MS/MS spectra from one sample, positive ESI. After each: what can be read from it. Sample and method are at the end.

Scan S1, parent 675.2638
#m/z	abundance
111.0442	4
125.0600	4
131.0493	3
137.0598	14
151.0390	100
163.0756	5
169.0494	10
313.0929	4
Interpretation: [M+H]+ of C34H42O14; a weak lead is COc1cc(CC(CO)C(CO)Cc2ccc(OC3OC(COC(=O)c4ccc(O)c(OC)c4)C(O)C(O)C3O)c(OC)c2)ccc1O or something close to it. (p = 0.52). It comes off at 3.5 min.
Candidates for C34H42O14 [M+H]+, with the chance of each: 41% COc1cc(CC(CO)C(CO)Cc2ccc(OC3OC(COC(=O)c4ccc(O)c(OC)c4)C(O)C(O)C3O)c(OC)c2)ccc1O; 59% not listed
Peak assignments: 137.0598 C8H9O2+; 151.0390 C8H7O3+; 163.0756 C10H11O2+; 169.0494 C8H9O4+; 313.0929 C14H17O8+

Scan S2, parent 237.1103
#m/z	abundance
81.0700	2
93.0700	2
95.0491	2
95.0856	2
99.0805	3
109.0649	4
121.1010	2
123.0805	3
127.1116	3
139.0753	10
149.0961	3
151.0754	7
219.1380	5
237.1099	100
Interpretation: Likely formula C11H18O4 ([M+Na]+, ion C11H18NaO4+). This ion alone may not settle the call. (p = 0.86). It comes off at 3.5 min.
Peak assignments: 81.0700 C6H9+; 93.0700 C7H9+; 95.0491 C6H7O+; 95.0856 C7H11+; 99.0805 C6H11O+; 109.0649 C7H9O+; 127.1116 C8H15O+; 139.0753 C8H11O2+; 149.0961 C10H13O+; 151.0754 C9H11O2+; 237.1099 C11H18NaO4+ precursor

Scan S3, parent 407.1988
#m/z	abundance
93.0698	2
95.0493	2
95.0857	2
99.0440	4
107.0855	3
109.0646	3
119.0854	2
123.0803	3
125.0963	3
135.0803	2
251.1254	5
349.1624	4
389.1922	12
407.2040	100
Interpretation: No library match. No formula scored well. Small ions: 119.0854 C9H11+, 109.0646 C7H9O+, 107.0855 C8H11+, 99.0440 C5H7O2+, 95.0857 C7H11+, 95.0493 C6H7O+, 93.0698 C7H9+. It comes off at 3.6 min.

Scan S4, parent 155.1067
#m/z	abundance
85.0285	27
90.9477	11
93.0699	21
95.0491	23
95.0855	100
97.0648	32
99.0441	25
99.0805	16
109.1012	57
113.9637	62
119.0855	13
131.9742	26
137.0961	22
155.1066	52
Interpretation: Likely formula C9H14O2 ([M+H]+, ion C9H15O2+). (p = 0.85). It comes off at 3.6 min.
Candidates for C9H14O2 [M+H]+, with the chance of each: 8% 4-Oxo-2-nonenal, CCCCCC(=O)C=CC=O; 8% 5-pentyl-3H-furan-2-one, CCCCCC1=CCC(=O)O1; 3% 2-propan-2-ylcyclohexane-1,4-dione, CC(C)C1CC(=O)CCC1=O; 81% not listed
Peak assignments: 85.0285 C4H5O2+; 93.0699 C7H9+; 95.0491 C6H7O+; 95.0855 C7H11+; 97.0648 C6H9O+; 99.0441 C5H7O2+; 99.0805 C6H11O+; 109.1012 C8H13+; 119.0855 C9H11+; 137.0961 C9H13O+; 155.1066 C9H15O2+ precursor

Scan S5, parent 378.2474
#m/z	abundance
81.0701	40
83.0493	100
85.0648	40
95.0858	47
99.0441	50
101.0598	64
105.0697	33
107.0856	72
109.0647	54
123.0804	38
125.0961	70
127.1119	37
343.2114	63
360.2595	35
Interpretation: Likely formula C18H32O7 ([M+NH4]+, ion C18H36NO7+). (p = 0.80). It comes off at 3.6 min.
Peak assignments: 81.0701 C6H9+; 83.0493 C5H7O+; 85.0648 C5H9O+; 95.0858 C7H11+; 99.0441 C5H7O2+; 101.0598 C5H9O2+; 105.0697 C8H9+; 107.0856 C8H11+; 109.0647 C7H9O+; 127.1119 C8H15O+; 343.2114 C18H31O6+

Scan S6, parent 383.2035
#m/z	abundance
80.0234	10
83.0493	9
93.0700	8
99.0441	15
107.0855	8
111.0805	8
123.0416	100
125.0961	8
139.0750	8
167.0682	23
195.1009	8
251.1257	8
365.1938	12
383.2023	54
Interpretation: Best ion formula, uncertain: C18H32NaO7+. (p = 0.61). It comes off at 3.6 min.
Peak assignments: 83.0493 C5H7O+; 93.0700 C7H9+; 99.0441 C5H7O2+; 107.0855 C8H11+; 111.0805 C7H11O+; 123.0416 C5H8NaO2+; 139.0750 C8H11O2+; 167.0682 C7H12NaO3+; 195.1009 C11H15O3+; 251.1257 C12H20NaO4+; 365.1938 C18H30NaO6+; 383.2023 C18H32NaO7+ precursor

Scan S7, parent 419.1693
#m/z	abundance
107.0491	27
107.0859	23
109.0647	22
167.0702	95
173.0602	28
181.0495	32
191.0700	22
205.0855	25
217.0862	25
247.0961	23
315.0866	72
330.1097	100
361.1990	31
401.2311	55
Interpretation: Tentatively syringaresinol, COc1cc(C2OCC3C(c4cc(OC)c(O)c(OC)c4)OCC23)cc(OC)c1O (C22H26O8, [M+H]+). (p = 0.55). It comes off at 3.6 min.
Candidates for C22H26O8 [M+H]+, with the chance of each: 55% syringaresinol, COc1cc(C2OCC3C(c4cc(OC)c(O)c(OC)c4)OCC23)cc(OC)c1O; 45% not listed
Peak assignments: 107.0491 C7H7O+; 107.0859 C8H11+; 109.0647 C7H9O+; 167.0702 C9H11O3+; 173.0602 C11H9O2+; 181.0495 C9H9O4+; 191.0700 C11H11O3+; 205.0855 C12H13O3+; 217.0862 C13H13O3+; 247.0961 C14H15O4+; 315.0866 C17H15O6+; 330.1097 C18H18O6+•

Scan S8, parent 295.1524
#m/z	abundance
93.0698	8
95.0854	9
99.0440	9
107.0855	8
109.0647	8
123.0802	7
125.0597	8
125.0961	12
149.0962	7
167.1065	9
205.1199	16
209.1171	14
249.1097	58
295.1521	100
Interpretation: Best ion formula, uncertain: C14H24NaO5+. This ion alone may not settle the call. (p = 0.74). It comes off at 3.7 min.
Peak assignments: 93.0698 C7H9+; 95.0854 C7H11+; 99.0440 C5H7O2+; 107.0855 C8H11+; 109.0647 C7H9O+; 125.0597 C7H9O2+; 149.0962 C10H13O+; 167.1065 C10H15O2+; 205.1199 C11H18NaO2+; 209.1171 C12H17O3+; 249.1097 C12H18NaO4+; 295.1521 C14H24NaO5+ precursor

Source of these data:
Study organism: Homo sapiens
Acquired on: Q Exactive
Extract: ethanol
Setting: house
Material: surface swab
Dataset: Homechem LCMS data
Tags: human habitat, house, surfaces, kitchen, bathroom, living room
